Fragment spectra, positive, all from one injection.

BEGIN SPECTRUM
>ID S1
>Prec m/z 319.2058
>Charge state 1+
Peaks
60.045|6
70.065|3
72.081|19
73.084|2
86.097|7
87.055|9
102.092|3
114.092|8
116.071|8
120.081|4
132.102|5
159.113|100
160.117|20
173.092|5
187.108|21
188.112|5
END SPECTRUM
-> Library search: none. Formula: undetermined. By mass alone: 159.113 C7H15N2O2+, 116.071 C5H10NO2+, 114.092 C6H12NO+, 87.055 C3H7N2O+, 86.097 C5H12N+, 72.081 C4H10N+, 60.045 C2H6NO+. RT 2.1 min.

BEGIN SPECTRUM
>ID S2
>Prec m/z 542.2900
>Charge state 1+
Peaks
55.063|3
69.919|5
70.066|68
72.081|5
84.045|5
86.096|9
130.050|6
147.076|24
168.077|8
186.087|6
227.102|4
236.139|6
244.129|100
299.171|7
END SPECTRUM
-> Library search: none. Candidate ion formulas, none certain: C26H44N3O7S+, score 0.15. By mass alone: 168.077 C7H10N3O2+, 147.076 C5H11N2O3+, 130.050 C5H8NO3+, 86.096 C5H12N+, 84.045 C4H6NO+, 70.066 C4H8N+. RT 1.5 min.

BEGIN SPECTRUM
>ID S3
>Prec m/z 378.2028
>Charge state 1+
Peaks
70.066|62 <C4H8N+>
72.081|42 <C4H10N+>
84.045|7 <C4H6NO+>
84.081|6 <C5H10N+>
110.071|4 <C5H8N3+>
116.071|89 <C5H10NO2+>
125.040|4
136.076|100 <C8H10NO+>
173.093|9 <C7H13N2O3+>
186.040|5 <C7H8NO5+ (loss of C12H20N2)>
235.145|44 <C13H19N2O2+ (loss of C6H9NO3)>
263.139|9 <C14H19N2O3+ (loss of C5H9NO2)>
290.360|4
END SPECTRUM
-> Tentatively Tyr-Val-Pro, CC(C)C(NC(=O)C(N)Cc1ccc(O)cc1)C(=O)N1CCCC1C(=O)O or a related isomer (C19H27N3O5, [M+H]+). RT 1.4 min.
Possible structures for C19H27N3O5 [M+H]+ (probability): Val-Tyr-Pro, CC(C)C(N)C(=O)NC(Cc1ccc(O)cc1)C(=O)N1CCCC1C(=O)O 0.27; Tyr-Val-Pro, CC(C)C(NC(=O)C(N)Cc1ccc(O)cc1)C(=O)N1CCCC1C(=O)O 0.20; other 0.53

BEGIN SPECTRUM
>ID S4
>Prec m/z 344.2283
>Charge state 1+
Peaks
55.055|3
56.050|3
69.070|2
70.065|36
72.081|34
74.061|2
84.045|7
84.081|25
86.097|13
87.044|2
89.060|100 <C4H9O2+>
104.053|13
110.072|12
116.071|7
120.081|24
129.102|23
130.087|6
133.086|66 <C6H13O3+>
177.112|18 <C8H17O4+ (loss of C6H17NO4)>
184.109|2
250.940|2
327.202|19 <C14H31O8+ (loss of NH3)>
END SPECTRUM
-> Ion formula probably C14H34NO8+. RT 2.3 min.

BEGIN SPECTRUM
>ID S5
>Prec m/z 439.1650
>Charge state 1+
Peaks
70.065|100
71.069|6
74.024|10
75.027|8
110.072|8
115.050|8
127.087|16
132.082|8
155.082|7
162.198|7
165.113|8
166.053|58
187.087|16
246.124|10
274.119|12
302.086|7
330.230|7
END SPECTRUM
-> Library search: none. Candidate ion formulas, none certain: C19H27N4O6S+, score 0.29. By mass alone: 155.082 C7H11N2O2+, 132.082 C9H10N+, 127.087 C6H11N2O+, 115.050 C4H7N2O2+, 110.072 C5H8N3+, 74.024 C2H4NO2+, 70.065 C4H8N+. RT 1.3 min.

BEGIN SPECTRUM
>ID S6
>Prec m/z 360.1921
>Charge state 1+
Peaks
70.065|100 <C4H8N+>
72.081|13 <C4H10N+>
84.045|7 <C4H6NO+>
86.097|20 <C5H12N+>
87.044|11 <C4H7O2+>
98.060|2
102.055|2
110.071|5 <C5H8N3+>
116.071|17 <C5H10NO2+>
118.086|2
120.081|29 <C8H10N+>
132.102|25 <C6H14NO2+>
156.103|2
183.113|19 <C9H15N2O2+ (loss of C10H11NO2)>
201.124|18 <C9H17N2O3+ (loss of C10H9NO)>
211.108|3
213.123|56 <C10H17N2O3+ (loss of C9H9NO)>
214.126|3
217.134|28 <C13H17N2O+ (loss of C6H9NO3)>
229.118|3
245.129|20 <C14H17N2O2+ (loss of C5H9NO2)>
360.192|2 <C19H26N3O4+ precursor>
END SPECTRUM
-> Tentatively Phe-Pro-Pro, NC(Cc1ccccc1)C(=O)N1CCCC1C(=O)N1CCCC1C(=O)O or a related isomer (C19H25N3O4, [M+H]+). Class: Polypeptides. RT 2.2 min.
Possible structures for C19H25N3O4 [M+H]+ (probability): Phe-Pro-Pro, NC(Cc1ccccc1)C(=O)N1CCCC1C(=O)N1CCCC1C(=O)O 0.41; other 0.59

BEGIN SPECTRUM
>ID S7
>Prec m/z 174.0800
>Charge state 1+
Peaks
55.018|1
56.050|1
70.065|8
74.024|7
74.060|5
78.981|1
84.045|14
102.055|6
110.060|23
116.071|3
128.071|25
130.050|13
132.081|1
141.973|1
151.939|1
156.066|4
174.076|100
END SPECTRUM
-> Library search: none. Formula: undetermined. By mass alone: 70.065 C4H8N+, 56.050 C3H6N+. RT 1.3 min.

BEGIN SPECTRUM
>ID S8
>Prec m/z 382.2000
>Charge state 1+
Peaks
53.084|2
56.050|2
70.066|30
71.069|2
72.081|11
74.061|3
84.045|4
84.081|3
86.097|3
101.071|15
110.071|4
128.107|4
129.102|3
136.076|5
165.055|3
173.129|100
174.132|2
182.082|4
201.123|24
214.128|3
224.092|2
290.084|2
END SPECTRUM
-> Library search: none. Formula: undetermined. By mass alone: 173.129 C8H17N2O2+, 101.071 C4H9N2O+, 72.081 C4H10N+, 70.066 C4H8N+. RT 1.0 min.

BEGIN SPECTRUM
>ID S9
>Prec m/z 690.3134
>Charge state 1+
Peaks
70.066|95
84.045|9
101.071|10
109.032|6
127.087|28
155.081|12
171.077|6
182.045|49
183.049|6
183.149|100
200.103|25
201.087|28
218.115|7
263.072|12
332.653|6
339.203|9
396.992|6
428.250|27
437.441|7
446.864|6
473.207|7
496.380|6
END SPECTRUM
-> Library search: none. Formula: undetermined. By mass alone: 171.077 C7H11N2O3+, 127.087 C6H11N2O+, 101.071 C4H9N2O+, 84.045 C4H6NO+, 70.066 C4H8N+. RT 2.0 min.

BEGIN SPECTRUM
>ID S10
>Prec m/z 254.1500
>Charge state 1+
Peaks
70.065|9 <C4H8N+ (loss of C8H12N2O3)>
75.108|6
84.081|8 <C5H10N+ (loss of C7H10N2O3)>
110.071|100 <C5H8N3+ (loss of C7H12O3)>
156.077|79 <C6H10N3O2+ (loss of C6H10O)>
195.114|6 <C10H15N2O2+ (loss of C2H5NO)>
208.146|11 <C11H18N3O+ (loss of CH2O2)>
254.153|7 <C12H20N3O3+ precursor>
END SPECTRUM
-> [M+H]+ of C12H19N3O3; probably 2-(hexanoylamino)-3-(1H-imidazol-5-yl)propanoic acid, CCCCCC(=O)NC(Cc1cnc[nH]1)C(=O)O or a near isomer. RT 1.3 min.
Possible structures for C12H19N3O3 [M+H]+ (probability): 2-(hexanoylamino)-3-(1H-imidazol-5-yl)propanoic acid, CCCCCC(=O)NC(Cc1cnc[nH]1)C(=O)O 0.37; His-C6:0, CCCCCC(=O)NC(Cc1ncc[nH]1)C(=O)O 0.04; other 0.59

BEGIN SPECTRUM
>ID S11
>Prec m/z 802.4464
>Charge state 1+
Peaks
70.066|40 <C4H8N+>
72.081|2
84.081|51 <C5H10N+>
101.107|3
129.102|9 <C6H13N2O+>
130.050|5 <C5H8NO3+>
136.076|2
147.077|32 <C5H11N2O3+>
155.119|2
181.134|4 <C10H17N2O+>
182.129|2
183.149|6 <C10H19N2O+>
227.103|10 <C10H15N2O4+>
233.128|10 <C13H17N2O2+>
244.129|100 <C10H18N3O4+>
245.133|3
261.123|8 <C14H17N2O3+>
264.170|2
281.198|7 <C14H25N4O2+>
299.207|4 <C14H27N4O3+>
504.243|3
522.799|2
END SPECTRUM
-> [M+H]+ of C38H59N9O10; probably CC(NC(=O)C(N)CCCCN)C(=O)NC(C(=O)N1CCCC1C(=O)NC(Cc1ccc(O)cc1)C(=O)N1CCCC1C(=O)NC(CCC(N)=O)C(=O)O)C(C)C or a near isomer. RT 2.1 min.
Possible structures for C38H59N9O10 [M+H]+ (probability): CC(NC(=O)C(N)CCCCN)C(=O)NC(C(=O)N1CCCC1C(=O)NC(Cc1ccc(O)cc1)C(=O)N1CCCC1C(=O)NC(CCC(N)=O)C(=O)O)C(C)C 0.71; other 0.29

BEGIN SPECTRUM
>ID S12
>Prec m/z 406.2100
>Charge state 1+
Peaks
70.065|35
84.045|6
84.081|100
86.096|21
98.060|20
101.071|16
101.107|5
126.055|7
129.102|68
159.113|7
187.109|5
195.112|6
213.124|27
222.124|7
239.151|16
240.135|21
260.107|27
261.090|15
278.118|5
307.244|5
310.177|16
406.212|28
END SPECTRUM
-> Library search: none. Formula: undetermined. By mass alone: 159.113 C7H15N2O2+, 129.102 C6H13N2O+, 126.055 C6H8NO2+, 101.107 C5H13N2+, 101.071 C4H9N2O+, 98.060 C5H8NO+, 86.096 C5H12N+, 84.081 C5H10N+, 84.045 C4H6NO+, 70.065 C4H8N+. RT 1.2 min.

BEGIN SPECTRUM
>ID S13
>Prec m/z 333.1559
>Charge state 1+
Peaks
55.055|2
70.066|27 <C4H8N+>
72.081|4
75.056|3
84.045|12 <C4H6NO+>
84.081|5 <C5H10N+>
86.097|3
90.045|2
101.071|37 <C4H9N2O+>
129.066|9 <C5H9N2O2+>
129.102|4
130.050|11 <C5H8NO3+>
146.060|15 <C9H8NO+ (loss of C7H13N3O3)>
147.077|12 <C5H11N2O3+ (loss of C11H10N2O)>
151.903|2
159.092|22 <C10H11N2+ (loss of C6H10N2O4)>
173.129|23 <C8H17N2O2+ (loss of C8H4N2O2)>
188.071|100 <C11H10NO2+ (loss of C5H11N3O2)>
189.074|5
205.097|27 <C11H13N2O2+ (loss of C5H8N2O2)>
END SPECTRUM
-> Ion C16H21N4O4+, likely [M+H]+ of C16H20N4O4; structure open. Class: Carboxylic acids and derivatives. RT 2.1 min.
Possible structures for C16H20N4O4 [M+H]+ (probability): Glutaminyl-tryptophan, NC(=O)CCC(N)C(=O)NC(Cc1c[nH]c2ccccc12)C(=O)O 0.24; CC(NC(=O)CN)C(=O)NC(Cc1c[nH]c2ccccc12)C(=O)O 0.20; NC(=O)C(N)CCC(=O)NC(Cc1c[nH]c2ccccc12)C(=O)O 0.19; CC(N)C(=O)NCC(=O)NC(Cc1c[nH]c2ccccc12)C(=O)O 0.05; other 0.32

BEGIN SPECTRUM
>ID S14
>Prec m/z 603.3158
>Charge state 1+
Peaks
70.066|77 <C4H8N+>
72.081|6 <C4H10N+>
84.045|4
98.060|4 <C5H8NO+>
101.071|2
102.055|6 <C4H8NO2+>
126.055|4
130.050|9 <C5H8NO3+>
136.076|21 <C8H10NO+>
147.077|38 <C5H11N2O3+>
169.134|23 <C9H17N2O+>
180.113|2
197.129|18 <C10H17N2O2+>
208.108|6 <C10H14N3O2+>
209.093|2
227.102|11 <C10H15N2O4+>
233.129|9 <C13H17N2O2+>
244.129|100 <C10H18N3O4+>
245.132|5
261.122|6
407.191|8
603.317|6 <C29H43N6O8+ precursor>
END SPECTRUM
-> [M+H]+ of C29H42N6O8; probably CC(C)C(N)C(=O)N1CCCC1C(=O)NC(Cc1ccc(O)cc1)C(=O)N1CCCC1C(=O)NC(CCC(N)=O)C(=O)O or a near isomer. Class: Polypeptides. RT 2.2 min.
Possible structures for C29H42N6O8 [M+H]+ (probability): CC(C)C(N)C(=O)N1CCCC1C(=O)NC(Cc1ccc(O)cc1)C(=O)N1CCCC1C(=O)NC(CCC(N)=O)C(=O)O 0.79; other 0.21

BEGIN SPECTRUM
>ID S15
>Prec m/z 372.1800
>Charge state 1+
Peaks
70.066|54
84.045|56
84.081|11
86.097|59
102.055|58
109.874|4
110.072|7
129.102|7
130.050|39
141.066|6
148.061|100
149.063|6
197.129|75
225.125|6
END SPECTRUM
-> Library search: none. Formula: undetermined. By mass alone: 141.066 C6H9N2O2+, 130.050 C5H8NO3+, 129.102 C6H13N2O+, 110.072 C5H8N3+, 102.055 C4H8NO2+, 86.097 C5H12N+, 84.081 C5H10N+, 84.045 C4H6NO+, 70.066 C4H8N+. RT 2.0 min.

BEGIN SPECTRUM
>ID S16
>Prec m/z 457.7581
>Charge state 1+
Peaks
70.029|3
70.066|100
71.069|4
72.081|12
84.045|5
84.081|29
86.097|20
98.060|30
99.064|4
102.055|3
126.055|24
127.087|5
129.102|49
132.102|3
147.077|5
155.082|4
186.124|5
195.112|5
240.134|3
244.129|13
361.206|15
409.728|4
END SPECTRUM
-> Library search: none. Formula: undetermined. By mass alone: 147.077 C5H11N2O3+, 129.102 C6H13N2O+, 127.087 C6H11N2O+, 126.055 C6H8NO2+, 98.060 C5H8NO+, 86.097 C5H12N+, 84.081 C5H10N+, 84.045 C4H6NO+, 72.081 C4H10N+, 70.066 C4H8N+. RT 0.9 min.

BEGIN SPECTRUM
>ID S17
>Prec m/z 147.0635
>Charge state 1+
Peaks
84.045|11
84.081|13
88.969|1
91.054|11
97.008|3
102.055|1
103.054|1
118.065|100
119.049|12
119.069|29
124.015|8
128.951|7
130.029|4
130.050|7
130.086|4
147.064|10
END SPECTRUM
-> Ion formula C9H8NO+; adduct and structure open. The selected precursor is its M+1 isotope peak. RT 0.9 min.

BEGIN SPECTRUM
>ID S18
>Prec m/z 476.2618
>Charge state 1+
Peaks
70.065|32 <C4H8N+>
84.045|3
84.081|3
86.096|4
110.071|100 <C5H8N3+>
111.075|4
127.087|3
129.102|4 <C6H13N2O+>
138.067|2
155.093|47 <C6H11N4O+>
178.135|2
181.098|2
221.104|4
248.115|3
249.099|24 <C11H13N4O3+>
266.125|46 <C11H16N5O3+>
267.127|4
276.171|2
312.096|2
328.140|2
448.268|3
476.260|9 <C22H34N7O5+ precursor>
END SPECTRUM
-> Ion C22H34N7O5+, likely [M+H]+ of C22H33N7O5; structure open. RT 2.1 min.
Possible structures for C22H33N7O5 [M+H]+ (probability): CC(C)CC1NC(=O)C2CCCN2C(=O)C(CCC(N)=O)NC(=O)C(Cc2cnc[nH]2)NC1=O (in silico) 0.06; CCC(C)C1NC(=O)C2CCCN2C(=O)C(CCC(N)=O)NC(=O)C(Cc2cnc[nH]2)NC1=O (in silico) 0.06; other 0.88

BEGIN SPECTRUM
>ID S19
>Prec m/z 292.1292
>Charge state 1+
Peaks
60.045|20 <C2H6NO+>
70.066|4 <C4H8N+>
84.081|3
115.051|13 <C4H7N2O2+ (loss of C10H11NO2)>
129.103|4
130.065|5 <C9H8N+ (loss of C5H10N2O4)>
132.081|12 <C9H10N+ (loss of C5H8N2O4)>
136.076|8 <C8H10NO+ (loss of C6H8N2O3)>
144.081|3
146.060|10 <C9H8NO+ (loss of C5H10N2O3)>
159.091|4 <C10H11N2+ (loss of C4H7NO4)>
187.087|3
188.071|100 <C11H10NO2+ (loss of C3H8N2O2)>
189.074|2
202.136|2
205.097|43 <C11H13N2O2+ (loss of C3H5NO2)>
210.210|2
246.124|12 <C13H16N3O2+ (loss of CH2O2)>
274.120|2
292.129|15 <C14H18N3O4+ precursor>
END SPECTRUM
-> [M+H]+ of C14H17N3O4; probably NC(CO)C(=O)NC(Cc1c[nH]c2ccccc12)C(=O)O or a near isomer. RT 1.6 min.
Possible structures for C14H17N3O4 [M+H]+ (probability): NC(CO)C(=O)NC(Cc1c[nH]c2ccccc12)C(=O)O 0.72; other 0.28

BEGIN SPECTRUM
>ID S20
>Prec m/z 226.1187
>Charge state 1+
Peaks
67.015|2
70.066|100 <C4H8N+ (loss of C6H8N2O3)>
86.097|13 <C5H12N+ (loss of C5H4N2O3)>
115.087|13 <C5H11N2O+ (loss of C5H5NO2)>
226.119|13 <C10H16N3O3+ precursor>
END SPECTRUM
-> Ion C10H16N3O3+, likely [M+H]+ of C10H15N3O3; structure open. RT 1.9 min.

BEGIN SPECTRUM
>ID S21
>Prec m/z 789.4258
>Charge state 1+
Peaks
70.065|39 <C4H8N+>
110.071|100 <C5H8N3+>
126.055|6 <C6H8NO2+>
155.093|50 <C6H11N4O+>
217.120|34
221.103|8 <C10H13N4O2+>
248.115|8 <C11H14N5O2+>
249.099|32 <C11H13N4O3+>
266.125|41 <C11H16N5O3+>
270.295|6
295.946|5
314.170|78
314.202|7
339.201|7
476.262|9
END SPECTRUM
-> Ion formula probably C36H57N10O10+. RT 2.1 min.
Possible structures for C36H56N10O10 [M+H]+ (probability): CC(C)CC(NC(=O)C1CCCN1C(=O)C(CCC(N)=O)NC(=O)C(N)Cc1cnc[nH]1)C(=O)N1CCCC1C(=O)N1CCCC1C(=O)NC(C(=O)O)C(C)O (in silico) 0.08; CCC(C)C(NC(=O)C1CCCN1C(=O)C(CCC(N)=O)NC(=O)C(N)Cc1cnc[nH]1)C(=O)N1CCCC1C(=O)N1CCCC1C(=O)NC(C(=O)O)C(C)O (in silico) 0.03; other 0.89

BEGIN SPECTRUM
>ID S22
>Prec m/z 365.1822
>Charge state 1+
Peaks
70.065|46 <C4H8N+>
79.916|6
83.061|12 <C4H7N2+>
101.965|5
106.966|6
110.072|6 <C5H8N3+>
120.081|100 <C8H10N+>
143.043|5
154.098|38 <C7H12N3O+>
155.082|46 <C7H11N2O2+>
166.087|75 <C9H12NO2+ (loss of C8H13N3O3)>
172.108|8 <C7H14N3O2+ (loss of C10H11NO3)>
182.093|32 <C8H12N3O2+ (loss of C9H13NO3)>
200.105|7
294.981|6
347.172|35 <C17H23N4O4+ (loss of H2O)>
END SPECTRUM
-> [M+H]+ of C17H24N4O5; probably Gln-Ala-Phe, CC(NC(=O)C(N)CCC(N)=O)C(=O)NC(Cc1ccccc1)C(=O)O or a near isomer. RT 1.3 min.
Possible structures for C17H24N4O5 [M+H]+ (probability): Gln-Ala-Phe, CC(NC(=O)C(N)CCC(N)=O)C(=O)NC(Cc1ccccc1)C(=O)O 0.73; other 0.27

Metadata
Organism or sample type: Homo sapiens
Acquired on: Q Exactive
Preparation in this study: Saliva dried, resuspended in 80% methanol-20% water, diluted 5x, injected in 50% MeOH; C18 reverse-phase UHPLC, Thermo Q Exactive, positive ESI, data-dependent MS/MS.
Run details: time: waking; material: saliva; extract: 80% methanol
Project: SEED - Saliva Dataset
Repository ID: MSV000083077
